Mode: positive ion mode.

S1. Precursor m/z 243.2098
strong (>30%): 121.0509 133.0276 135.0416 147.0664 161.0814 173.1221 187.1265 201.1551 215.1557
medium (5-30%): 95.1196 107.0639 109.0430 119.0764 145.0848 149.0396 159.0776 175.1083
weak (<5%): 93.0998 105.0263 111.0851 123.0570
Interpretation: Ion formula C18H27+; adduct and structure open. A better scan would help confirm this. Much of the strong signal is not assigned to this ion. Retention 1738 s.

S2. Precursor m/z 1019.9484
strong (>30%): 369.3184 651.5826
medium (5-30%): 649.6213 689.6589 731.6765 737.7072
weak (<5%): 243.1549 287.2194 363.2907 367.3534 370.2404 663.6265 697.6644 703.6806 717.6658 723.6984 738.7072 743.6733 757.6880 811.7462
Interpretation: Best ion formula, uncertain: C72H123O2+. A better scan would help confirm this. Retention 1738 s.

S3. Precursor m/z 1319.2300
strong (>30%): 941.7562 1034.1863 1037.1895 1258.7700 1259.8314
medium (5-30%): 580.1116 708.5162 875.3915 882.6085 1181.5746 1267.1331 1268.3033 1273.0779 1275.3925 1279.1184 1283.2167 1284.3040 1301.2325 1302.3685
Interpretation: Ion formula C90H160NO4+; adduct and structure open. Another ion of the same compound would help confirm this. Retention 1740 s.

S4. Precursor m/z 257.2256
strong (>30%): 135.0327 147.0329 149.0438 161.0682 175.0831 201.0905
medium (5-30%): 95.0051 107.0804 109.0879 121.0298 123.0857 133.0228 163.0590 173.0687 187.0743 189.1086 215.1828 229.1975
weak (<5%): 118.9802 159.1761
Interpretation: Ion formula C19H29+; adduct and structure open. A better scan would help confirm this. Much of the strong signal is not assigned to this ion. Retention 1741 s.

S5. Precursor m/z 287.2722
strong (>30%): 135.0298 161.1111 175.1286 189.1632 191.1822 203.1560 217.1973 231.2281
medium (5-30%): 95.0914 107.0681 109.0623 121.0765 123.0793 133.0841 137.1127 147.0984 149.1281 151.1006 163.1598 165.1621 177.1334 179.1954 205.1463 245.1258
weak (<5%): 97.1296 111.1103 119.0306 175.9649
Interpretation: Ion formula C21H35+; adduct and structure open. A better scan would help confirm this. Much of the strong signal is not assigned to this ion. Retention 1741 s.

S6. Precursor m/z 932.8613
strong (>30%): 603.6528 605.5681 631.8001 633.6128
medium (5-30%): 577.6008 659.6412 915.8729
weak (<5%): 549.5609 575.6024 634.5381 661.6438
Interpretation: Best ion formula, uncertain: C59H114NO6+. Retention 1746 s.

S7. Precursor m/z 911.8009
strong (>30%): 911.8040 [C57H108NaO6+ (precursor)]
medium (5-30%): 605.5505 [C39H73O4+] 606.5537 607.5651 [C39H75O4+] 627.5318 [C39H72NaO4+] 628.5355 629.5474 [C39H74NaO4+]
weak (<5%): 95.0853 [C7H11+] 97.1008 [C7H13+] 109.1011 [C8H13+] 111.1168 123.1168 [C9H15+] 265.2527 [C18H33O+] 267.2684 [C18H35O+] 577.5182 [C37H69O4+] 578.5236 579.5345 599.5007 [C37H68NaO4+] 600.5048 601.5178 608.5693 630.5516 633.5816 [C41H77O4+] 634.5834 655.5639 [C41H76NaO4+] 656.5682
Interpretation: Ion C57H108NaO6+, likely [M+Na]+ of C57H108O6; structure open. Retention 1749 s.

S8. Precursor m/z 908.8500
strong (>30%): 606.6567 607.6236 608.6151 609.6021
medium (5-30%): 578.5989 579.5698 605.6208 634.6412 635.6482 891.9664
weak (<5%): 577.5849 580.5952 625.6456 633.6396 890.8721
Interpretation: Best ion formula, uncertain: C57H112NO6+. What was isolated is the M+2 isotope of that ion. Retention 1750 s.

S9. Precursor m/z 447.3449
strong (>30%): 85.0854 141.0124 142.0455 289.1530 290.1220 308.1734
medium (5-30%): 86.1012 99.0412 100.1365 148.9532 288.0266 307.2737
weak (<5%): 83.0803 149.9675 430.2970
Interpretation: Ion formula C28H47O4+; adduct and structure open. A better scan would help confirm this. Much of the strong signal is not assigned to this ion. Retention 1753 s.

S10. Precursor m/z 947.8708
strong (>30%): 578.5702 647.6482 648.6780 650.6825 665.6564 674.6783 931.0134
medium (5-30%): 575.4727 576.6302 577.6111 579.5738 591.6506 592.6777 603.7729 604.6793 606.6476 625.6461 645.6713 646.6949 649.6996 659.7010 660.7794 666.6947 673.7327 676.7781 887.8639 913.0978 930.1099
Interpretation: Best ion formula, uncertain: C59H115N2O6+. Another ion of the same compound would help confirm this. Retention 1754 s.

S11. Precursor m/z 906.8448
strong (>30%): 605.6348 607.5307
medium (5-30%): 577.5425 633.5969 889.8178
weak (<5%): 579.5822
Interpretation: Best ion formula, uncertain: C57H112NO6+. A better scan would help confirm this. Retention 1757 s.

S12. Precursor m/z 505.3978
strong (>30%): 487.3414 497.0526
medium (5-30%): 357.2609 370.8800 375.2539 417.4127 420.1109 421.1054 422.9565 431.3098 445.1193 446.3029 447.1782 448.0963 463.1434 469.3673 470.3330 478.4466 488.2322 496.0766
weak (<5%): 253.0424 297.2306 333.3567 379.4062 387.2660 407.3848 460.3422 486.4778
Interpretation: Best ion formula, uncertain: C30H53N2O4+. A better scan would help confirm this. Much of the strong signal is not assigned to this ion. Retention 1760 s.

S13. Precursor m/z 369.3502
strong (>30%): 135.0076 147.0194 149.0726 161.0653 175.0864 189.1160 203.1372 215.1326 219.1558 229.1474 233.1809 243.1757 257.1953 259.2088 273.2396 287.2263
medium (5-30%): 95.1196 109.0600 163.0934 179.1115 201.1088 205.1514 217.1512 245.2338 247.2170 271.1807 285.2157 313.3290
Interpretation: Ion formula C27H45+; adduct and structure open. A better scan would help confirm this. Much of the strong signal is not assigned to this ion. Retention 1761 s.

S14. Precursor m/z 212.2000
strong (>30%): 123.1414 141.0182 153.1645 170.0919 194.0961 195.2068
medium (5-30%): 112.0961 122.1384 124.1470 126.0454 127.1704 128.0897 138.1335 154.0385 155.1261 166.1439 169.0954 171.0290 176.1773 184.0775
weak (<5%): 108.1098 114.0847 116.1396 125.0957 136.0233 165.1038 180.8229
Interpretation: Best ion formula, uncertain: C13H26NO+. Much of the strong signal is not assigned to this ion. Retention 1769 s.

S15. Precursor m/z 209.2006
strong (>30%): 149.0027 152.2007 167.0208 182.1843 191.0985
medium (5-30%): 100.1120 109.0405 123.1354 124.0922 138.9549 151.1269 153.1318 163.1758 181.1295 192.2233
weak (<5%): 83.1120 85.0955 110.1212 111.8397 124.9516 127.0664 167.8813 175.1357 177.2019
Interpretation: Ion formula C13H25N2+; adduct and structure open. A better scan would help confirm this. Much of the strong signal is not assigned to this ion. Retention 1777 s.

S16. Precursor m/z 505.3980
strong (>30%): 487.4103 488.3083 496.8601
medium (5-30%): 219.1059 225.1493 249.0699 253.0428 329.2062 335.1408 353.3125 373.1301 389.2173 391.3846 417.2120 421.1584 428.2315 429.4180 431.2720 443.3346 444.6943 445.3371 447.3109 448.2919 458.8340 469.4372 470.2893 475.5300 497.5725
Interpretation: Best ion formula, uncertain: C30H53N2O4+. A better scan would help confirm this. Much of the strong signal is not assigned to this ion. Retention 1796 s.

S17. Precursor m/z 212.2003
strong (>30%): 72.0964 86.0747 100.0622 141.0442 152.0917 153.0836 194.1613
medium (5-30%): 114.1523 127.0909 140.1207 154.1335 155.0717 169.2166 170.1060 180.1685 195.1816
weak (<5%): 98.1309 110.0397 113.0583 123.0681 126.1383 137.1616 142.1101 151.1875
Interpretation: Best ion formula, uncertain: C13H26NO+. Much of the strong signal is not assigned to this ion. Retention 1810 s.

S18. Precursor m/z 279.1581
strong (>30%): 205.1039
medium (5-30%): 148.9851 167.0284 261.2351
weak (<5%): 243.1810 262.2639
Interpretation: Ion formula C16H23O4+; adduct and structure open. A better scan would help confirm this. Much of the strong signal is not assigned to this ion. Retention 1829 s.

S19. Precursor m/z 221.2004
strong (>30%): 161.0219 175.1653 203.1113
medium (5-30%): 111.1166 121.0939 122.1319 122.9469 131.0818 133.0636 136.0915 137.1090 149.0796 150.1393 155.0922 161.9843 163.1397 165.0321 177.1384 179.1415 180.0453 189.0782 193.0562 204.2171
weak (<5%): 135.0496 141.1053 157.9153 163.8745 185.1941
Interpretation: Low-mass fragments fit 111.1166 C8H15+. Retention 1836 s.

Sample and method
MS platform: LTQ Velos ETD
Study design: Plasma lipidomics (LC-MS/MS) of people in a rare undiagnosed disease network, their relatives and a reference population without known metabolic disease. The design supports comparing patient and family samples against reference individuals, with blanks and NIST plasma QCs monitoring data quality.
Run type: pooled QC
Method: LC-MS/MS lipidomics positive mode
Project: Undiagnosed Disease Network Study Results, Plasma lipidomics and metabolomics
